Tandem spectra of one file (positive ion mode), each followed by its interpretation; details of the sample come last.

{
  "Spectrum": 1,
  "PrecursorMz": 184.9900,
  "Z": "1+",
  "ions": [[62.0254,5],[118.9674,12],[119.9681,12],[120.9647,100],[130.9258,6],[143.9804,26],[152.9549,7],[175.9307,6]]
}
Likely inorganic or metal-containing ion. tR 10.1 min.

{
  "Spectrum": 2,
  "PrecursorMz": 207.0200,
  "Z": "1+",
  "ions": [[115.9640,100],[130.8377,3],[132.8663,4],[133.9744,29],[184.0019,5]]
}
Likely inorganic or metal-containing ion. This scan alone may not settle the call. tR 10.1 min.

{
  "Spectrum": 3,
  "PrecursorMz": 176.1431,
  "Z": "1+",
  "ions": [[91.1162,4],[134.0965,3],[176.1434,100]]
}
Composition C12H18N+; not identified further. This scan alone may not settle the call. tR 10.2 min.

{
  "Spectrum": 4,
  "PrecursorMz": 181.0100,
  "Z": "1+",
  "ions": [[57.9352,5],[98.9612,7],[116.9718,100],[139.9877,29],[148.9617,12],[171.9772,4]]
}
Likely inorganic or metal-containing ion. tR 10.3 min.

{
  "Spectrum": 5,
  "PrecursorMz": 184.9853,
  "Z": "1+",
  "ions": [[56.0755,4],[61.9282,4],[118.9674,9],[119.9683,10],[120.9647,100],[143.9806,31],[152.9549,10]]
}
Likely inorganic or metal-containing ion. tR 10.3 min.

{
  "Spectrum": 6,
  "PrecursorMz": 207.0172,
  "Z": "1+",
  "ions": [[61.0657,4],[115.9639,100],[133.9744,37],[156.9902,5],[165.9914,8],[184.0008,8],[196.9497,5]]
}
Likely inorganic or metal-containing ion. This scan alone may not settle the call. tR 10.3 min.

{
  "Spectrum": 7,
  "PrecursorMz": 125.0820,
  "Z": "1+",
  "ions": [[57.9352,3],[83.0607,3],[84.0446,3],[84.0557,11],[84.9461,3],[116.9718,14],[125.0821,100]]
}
Composition C5H9N4+; not identified further. tR 10.3 min.

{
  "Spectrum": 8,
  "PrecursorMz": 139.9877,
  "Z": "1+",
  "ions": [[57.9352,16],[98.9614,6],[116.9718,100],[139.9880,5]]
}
Likely inorganic or metal-containing ion. tR 10.5 min.

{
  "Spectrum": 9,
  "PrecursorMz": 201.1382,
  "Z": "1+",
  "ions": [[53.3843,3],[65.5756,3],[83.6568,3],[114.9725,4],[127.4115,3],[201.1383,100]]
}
Ion formula probably C13H17N2+. This scan alone may not settle the call. tR 10.6 min.

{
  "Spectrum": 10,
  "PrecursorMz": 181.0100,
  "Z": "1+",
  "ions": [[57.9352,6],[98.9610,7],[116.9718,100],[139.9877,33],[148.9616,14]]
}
Likely inorganic or metal-containing ion. tR 10.6 min.

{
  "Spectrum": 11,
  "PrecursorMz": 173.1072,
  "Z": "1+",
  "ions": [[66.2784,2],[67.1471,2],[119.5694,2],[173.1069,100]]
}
Composition C11H13N2+; not identified further. This scan alone may not settle the call. tR 10.7 min.

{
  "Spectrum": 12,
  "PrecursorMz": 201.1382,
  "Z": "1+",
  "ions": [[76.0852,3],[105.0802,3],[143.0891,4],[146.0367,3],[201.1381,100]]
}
Composition C13H17N2+; not identified further. This scan alone may not settle the call. tR 10.7 min.

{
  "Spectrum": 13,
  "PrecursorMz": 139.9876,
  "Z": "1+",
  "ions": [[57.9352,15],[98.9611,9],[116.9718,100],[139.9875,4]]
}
Likely inorganic or metal-containing ion. tR 10.8 min.

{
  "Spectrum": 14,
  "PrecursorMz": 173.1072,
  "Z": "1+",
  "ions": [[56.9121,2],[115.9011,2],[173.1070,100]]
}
Ion formula probably C11H13N2+. This scan alone may not settle the call. tR 10.9 min.

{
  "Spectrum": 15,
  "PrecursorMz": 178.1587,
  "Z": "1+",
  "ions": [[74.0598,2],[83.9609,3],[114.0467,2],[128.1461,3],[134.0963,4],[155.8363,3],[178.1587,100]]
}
Likely formula C12H19N ([M+H]+, ion C12H20N+). tR 10.9 min.

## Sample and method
Source: Rattus
MS platform: Q Exactive
Preparation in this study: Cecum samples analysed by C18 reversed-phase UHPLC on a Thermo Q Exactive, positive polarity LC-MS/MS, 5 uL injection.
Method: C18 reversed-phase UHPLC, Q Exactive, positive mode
Material: cecum
Data set: SEED - Rat Cecum
Accession: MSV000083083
